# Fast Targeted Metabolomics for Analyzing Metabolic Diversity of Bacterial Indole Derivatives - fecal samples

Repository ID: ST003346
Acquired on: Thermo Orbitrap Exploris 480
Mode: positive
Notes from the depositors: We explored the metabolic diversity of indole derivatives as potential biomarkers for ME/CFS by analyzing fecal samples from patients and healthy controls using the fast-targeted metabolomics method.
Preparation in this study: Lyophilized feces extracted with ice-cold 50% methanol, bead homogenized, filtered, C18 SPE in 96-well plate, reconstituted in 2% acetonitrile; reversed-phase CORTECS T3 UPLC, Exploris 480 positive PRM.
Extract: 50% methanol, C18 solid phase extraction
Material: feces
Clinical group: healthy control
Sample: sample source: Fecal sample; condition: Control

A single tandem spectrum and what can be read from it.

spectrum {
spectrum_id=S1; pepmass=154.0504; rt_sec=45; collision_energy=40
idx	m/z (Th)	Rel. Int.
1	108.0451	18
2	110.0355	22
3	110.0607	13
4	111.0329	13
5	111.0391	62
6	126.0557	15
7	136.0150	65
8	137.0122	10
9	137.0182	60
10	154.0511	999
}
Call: Best ion formula, uncertain: C7H8NO3+.
